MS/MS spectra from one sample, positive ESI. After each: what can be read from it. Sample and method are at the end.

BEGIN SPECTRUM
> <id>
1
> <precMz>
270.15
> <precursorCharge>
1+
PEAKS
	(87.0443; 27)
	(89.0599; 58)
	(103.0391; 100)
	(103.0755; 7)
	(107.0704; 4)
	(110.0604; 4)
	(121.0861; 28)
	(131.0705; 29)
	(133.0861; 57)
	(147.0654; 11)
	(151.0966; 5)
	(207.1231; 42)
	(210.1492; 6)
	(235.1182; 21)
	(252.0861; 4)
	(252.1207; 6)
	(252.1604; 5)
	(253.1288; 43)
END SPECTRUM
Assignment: Fragments with one fitting formula: 133.0861 C6H13O3+, 121.0861 C5H13O3+, 103.0755 C5H11O2+, 89.0599 C4H9O2+, 87.0443 C4H7O2+. Often a marker: 133.0861 (polyethylene glycol unit), 89.0599 (polyethylene glycol unit); isomers are possible. RT 2.5 min.

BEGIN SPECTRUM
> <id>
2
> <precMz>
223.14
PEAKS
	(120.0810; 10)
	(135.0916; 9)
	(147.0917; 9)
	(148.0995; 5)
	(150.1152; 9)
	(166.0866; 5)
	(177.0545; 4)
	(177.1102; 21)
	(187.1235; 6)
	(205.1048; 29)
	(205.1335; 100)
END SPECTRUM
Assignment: Not annotated. RT 2.5 min.

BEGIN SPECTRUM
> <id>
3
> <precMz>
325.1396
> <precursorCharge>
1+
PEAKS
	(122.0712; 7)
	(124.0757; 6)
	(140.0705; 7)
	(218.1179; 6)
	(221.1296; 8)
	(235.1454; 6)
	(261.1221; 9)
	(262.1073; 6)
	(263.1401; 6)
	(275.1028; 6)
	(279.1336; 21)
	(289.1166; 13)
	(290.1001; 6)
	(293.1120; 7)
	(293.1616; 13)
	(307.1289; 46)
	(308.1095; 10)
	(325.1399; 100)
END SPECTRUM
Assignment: Fragments with one fitting formula: 140.0705 C7H10NO2+, 124.0757 C7H10NO+, 122.0712 C6H8N3+. RT 2.5 min.

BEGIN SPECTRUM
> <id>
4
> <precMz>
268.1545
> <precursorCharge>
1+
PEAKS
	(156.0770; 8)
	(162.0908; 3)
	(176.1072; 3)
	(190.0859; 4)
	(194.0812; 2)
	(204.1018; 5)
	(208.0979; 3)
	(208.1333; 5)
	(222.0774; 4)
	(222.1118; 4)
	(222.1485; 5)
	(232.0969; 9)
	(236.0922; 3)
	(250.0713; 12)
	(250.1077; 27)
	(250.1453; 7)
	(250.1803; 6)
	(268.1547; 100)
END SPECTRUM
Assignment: Unknown. RT 2.6 min.

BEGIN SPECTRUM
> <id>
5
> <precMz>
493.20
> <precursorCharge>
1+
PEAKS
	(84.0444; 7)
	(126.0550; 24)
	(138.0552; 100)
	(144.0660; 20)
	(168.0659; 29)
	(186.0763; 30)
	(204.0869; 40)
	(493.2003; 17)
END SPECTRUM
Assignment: Fragments with one fitting formula: 168.0659 C8H10NO3+, 144.0660 C6H10NO3+, 138.0552 C7H8NO2+, 126.0550 C6H8NO2+, 84.0444 C4H6NO+. RT 2.6 min.

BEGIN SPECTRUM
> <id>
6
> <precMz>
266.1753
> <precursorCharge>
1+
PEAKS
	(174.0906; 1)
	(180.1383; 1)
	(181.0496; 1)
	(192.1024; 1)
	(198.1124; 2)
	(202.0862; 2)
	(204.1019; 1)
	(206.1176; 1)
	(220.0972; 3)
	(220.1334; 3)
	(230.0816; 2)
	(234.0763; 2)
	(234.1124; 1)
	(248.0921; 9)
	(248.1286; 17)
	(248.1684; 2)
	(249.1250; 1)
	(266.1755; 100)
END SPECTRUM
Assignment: Unassigned. RT 2.6 min.

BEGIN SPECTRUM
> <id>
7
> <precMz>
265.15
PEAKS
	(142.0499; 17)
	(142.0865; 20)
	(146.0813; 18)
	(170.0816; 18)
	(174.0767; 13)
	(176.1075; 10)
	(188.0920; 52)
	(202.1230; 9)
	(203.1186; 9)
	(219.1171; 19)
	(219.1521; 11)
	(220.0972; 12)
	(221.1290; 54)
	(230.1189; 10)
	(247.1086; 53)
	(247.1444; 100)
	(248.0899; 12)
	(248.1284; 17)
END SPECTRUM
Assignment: Fragments with one fitting formula: 146.0813 C6H12NO3+. RT 2.6 min.

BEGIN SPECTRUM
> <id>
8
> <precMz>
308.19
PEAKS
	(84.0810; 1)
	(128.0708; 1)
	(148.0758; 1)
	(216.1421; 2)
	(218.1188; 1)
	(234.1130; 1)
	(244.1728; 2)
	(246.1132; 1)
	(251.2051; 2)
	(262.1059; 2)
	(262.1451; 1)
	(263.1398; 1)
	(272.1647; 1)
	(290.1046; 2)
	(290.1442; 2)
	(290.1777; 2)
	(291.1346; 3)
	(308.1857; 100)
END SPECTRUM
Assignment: Fragments with one fitting formula: 84.0810 C5H10N+. Often a marker: 84.0810 (lysine or pipecolate immonium); isomers are possible. RT 2.6 min.

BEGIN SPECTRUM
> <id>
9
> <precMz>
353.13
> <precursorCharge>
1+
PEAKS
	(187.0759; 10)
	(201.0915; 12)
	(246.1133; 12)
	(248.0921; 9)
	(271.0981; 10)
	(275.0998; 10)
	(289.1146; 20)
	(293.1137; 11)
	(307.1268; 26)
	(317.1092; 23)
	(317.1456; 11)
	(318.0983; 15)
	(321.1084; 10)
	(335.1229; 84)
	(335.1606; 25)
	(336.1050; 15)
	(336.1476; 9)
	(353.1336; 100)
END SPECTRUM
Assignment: Probably not a sample metabolite as such: calcium adduct ion, CaC11H27N3O5S+. RT 2.6 min.

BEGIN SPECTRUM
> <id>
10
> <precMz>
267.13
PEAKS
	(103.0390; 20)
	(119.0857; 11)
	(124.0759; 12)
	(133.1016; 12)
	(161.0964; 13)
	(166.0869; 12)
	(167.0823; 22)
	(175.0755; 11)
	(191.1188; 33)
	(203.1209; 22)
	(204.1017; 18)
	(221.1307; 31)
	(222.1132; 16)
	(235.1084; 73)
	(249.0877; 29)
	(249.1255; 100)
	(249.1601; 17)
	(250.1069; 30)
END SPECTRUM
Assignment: Fragments with one fitting formula: 124.0759 C7H10NO+, 103.0390 C4H7O3+. RT 2.6 min.

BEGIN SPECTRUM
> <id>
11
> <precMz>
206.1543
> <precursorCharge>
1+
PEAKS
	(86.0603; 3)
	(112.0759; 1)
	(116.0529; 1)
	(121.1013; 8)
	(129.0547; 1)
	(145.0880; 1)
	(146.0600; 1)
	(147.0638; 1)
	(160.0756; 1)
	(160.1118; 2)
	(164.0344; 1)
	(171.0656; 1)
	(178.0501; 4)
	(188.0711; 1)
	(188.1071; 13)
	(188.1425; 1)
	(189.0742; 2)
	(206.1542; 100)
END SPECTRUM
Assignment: Fragments with one fitting formula: 160.1118 C11H14N+, 121.1013 C9H13+, 112.0759 C6H10NO+, 86.0603 C4H8NO+. RT 2.6 min.

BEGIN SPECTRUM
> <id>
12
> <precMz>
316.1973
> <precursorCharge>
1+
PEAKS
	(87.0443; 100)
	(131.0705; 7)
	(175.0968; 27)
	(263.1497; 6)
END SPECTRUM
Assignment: Fragments with one fitting formula: 87.0443 C4H7O2+. RT 2.6 min.

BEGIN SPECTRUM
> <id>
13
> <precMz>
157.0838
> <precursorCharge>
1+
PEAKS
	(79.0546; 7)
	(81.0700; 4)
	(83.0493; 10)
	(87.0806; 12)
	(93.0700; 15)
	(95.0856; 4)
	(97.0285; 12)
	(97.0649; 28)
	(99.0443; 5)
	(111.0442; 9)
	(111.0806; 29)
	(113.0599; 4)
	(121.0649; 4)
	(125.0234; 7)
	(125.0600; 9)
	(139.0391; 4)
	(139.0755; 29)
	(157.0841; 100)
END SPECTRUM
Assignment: Fragments with one fitting formula: 113.0599 C6H9O2+, 111.0442 C6H7O2+, 99.0443 C5H7O2+, 97.0285 C5H5O2+, 87.0806 C5H11O+, 83.0493 C5H7O+. RT 2.6 min.

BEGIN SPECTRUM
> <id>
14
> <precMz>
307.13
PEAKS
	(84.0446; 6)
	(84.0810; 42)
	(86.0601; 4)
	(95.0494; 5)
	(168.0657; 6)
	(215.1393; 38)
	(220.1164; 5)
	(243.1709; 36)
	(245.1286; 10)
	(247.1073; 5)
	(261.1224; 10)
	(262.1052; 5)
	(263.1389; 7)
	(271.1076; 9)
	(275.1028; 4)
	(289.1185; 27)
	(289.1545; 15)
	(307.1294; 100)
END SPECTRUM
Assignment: Fragments with one fitting formula: 168.0657 C8H10NO3+, 95.0494 C6H7O+, 86.0601 C4H8NO+, 84.0810 C5H10N+, 84.0446 C4H6NO+. Often a marker: 84.0810 (lysine or pipecolate immonium); isomers are possible. RT 2.6 min.

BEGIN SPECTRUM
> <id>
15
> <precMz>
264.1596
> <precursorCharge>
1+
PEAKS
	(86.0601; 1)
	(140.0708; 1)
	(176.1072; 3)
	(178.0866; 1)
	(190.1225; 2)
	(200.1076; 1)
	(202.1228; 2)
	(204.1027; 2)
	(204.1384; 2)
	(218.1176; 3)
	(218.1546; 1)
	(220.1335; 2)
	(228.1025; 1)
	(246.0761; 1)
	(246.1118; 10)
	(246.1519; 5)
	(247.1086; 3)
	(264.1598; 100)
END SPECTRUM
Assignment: Fragments with one fitting formula: 140.0708 C7H10NO2+, 86.0601 C4H8NO+. RT 2.7 min.

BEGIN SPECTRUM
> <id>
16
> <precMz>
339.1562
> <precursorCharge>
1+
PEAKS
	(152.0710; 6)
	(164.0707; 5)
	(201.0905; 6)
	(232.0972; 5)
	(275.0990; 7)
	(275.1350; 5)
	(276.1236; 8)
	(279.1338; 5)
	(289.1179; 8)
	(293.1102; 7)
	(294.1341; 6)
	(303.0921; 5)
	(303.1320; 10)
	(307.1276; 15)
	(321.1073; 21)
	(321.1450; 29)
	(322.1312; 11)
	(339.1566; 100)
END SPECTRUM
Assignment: Fragments with one fitting formula: 152.0710 C8H10NO2+. RT 2.7 min.

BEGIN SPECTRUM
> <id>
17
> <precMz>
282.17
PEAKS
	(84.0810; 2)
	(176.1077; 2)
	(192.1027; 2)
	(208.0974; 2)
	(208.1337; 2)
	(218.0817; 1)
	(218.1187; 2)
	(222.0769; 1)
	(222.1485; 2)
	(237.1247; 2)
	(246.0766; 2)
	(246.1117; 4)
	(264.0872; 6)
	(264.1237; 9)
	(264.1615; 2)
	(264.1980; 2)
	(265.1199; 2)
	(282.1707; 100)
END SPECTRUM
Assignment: Fragments with one fitting formula: 84.0810 C5H10N+. Often a marker: 84.0810 (lysine or pipecolate immonium); isomers are possible. RT 2.7 min.

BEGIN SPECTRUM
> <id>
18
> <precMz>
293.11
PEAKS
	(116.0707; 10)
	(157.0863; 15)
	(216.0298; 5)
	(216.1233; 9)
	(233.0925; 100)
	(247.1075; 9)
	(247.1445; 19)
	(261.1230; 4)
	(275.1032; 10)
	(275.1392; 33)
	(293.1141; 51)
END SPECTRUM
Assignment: Fragments with one fitting formula: 157.0863 C8H13O3+, 116.0707 C5H10NO2+. RT 2.7 min.

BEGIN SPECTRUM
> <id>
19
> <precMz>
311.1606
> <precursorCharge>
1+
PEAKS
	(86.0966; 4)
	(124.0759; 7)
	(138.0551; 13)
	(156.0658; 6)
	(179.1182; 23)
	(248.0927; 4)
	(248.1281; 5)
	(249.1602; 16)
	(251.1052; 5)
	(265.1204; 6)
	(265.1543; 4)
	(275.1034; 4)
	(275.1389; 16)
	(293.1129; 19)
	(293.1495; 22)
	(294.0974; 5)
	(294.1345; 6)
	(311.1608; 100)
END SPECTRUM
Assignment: Fragments with one fitting formula: 156.0658 C7H10NO3+, 138.0551 C7H8NO2+, 124.0759 C7H10NO+, 86.0966 C5H12N+. Often a marker: 86.0966 (leucine or isoleucine immonium); isomers are possible. RT 2.7 min.

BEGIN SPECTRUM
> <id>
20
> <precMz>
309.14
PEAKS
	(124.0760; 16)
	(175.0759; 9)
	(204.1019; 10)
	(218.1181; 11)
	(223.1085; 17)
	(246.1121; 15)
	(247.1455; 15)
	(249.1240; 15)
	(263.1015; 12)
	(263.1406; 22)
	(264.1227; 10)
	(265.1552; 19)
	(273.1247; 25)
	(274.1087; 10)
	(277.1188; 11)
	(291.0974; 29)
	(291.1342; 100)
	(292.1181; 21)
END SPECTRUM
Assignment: Fragments with one fitting formula: 124.0760 C7H10NO+. RT 2.7 min.

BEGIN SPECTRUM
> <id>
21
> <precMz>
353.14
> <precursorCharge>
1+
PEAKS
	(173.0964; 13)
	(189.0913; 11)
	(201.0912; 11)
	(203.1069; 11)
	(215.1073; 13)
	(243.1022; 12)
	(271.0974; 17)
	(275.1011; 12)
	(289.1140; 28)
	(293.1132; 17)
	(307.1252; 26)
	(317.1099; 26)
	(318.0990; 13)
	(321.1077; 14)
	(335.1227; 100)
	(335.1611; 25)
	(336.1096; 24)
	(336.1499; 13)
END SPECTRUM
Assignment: Reads as metal adduct ion. RT 2.7 min.

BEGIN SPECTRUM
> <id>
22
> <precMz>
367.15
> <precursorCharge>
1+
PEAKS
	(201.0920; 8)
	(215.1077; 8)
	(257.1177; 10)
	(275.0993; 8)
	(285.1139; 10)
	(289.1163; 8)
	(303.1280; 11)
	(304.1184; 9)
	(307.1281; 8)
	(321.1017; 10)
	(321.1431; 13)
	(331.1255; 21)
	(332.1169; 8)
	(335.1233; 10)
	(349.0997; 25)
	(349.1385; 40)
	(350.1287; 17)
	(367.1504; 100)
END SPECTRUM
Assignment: No confident match or formula. RT 2.7 min.

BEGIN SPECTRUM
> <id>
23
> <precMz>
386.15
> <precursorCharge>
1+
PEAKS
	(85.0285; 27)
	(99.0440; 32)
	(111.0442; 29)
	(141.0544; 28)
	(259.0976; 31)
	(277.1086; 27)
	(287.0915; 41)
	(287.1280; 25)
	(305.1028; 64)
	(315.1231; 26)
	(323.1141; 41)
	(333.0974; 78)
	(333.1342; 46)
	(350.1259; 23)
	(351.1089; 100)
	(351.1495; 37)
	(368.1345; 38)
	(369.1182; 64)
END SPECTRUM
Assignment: Probably not a sample metabolite as such: calcium adduct ion, CaC16H28NO7+. RT 2.8 min.

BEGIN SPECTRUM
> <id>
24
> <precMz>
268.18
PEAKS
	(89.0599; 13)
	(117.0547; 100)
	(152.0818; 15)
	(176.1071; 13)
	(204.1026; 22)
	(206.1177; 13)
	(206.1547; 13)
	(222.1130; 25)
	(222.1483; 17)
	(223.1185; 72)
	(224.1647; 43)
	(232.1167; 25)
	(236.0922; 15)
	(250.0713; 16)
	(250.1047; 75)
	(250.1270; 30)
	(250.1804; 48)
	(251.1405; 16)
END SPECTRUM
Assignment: Fragments with one fitting formula: 89.0599 C4H9O2+. RT 2.8 min.

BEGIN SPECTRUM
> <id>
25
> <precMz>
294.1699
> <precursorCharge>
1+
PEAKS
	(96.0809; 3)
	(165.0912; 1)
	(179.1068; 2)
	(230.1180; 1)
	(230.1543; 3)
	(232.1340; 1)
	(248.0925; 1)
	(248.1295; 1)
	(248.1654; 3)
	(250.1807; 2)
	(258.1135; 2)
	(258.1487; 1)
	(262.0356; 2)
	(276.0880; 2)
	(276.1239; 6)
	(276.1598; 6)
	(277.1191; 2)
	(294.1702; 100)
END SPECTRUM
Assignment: Fragments with one fitting formula: 96.0809 C6H10N+. RT 2.8 min.

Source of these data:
Source given for the study: environmental samples
Mass spectrometer: Q Exactive
This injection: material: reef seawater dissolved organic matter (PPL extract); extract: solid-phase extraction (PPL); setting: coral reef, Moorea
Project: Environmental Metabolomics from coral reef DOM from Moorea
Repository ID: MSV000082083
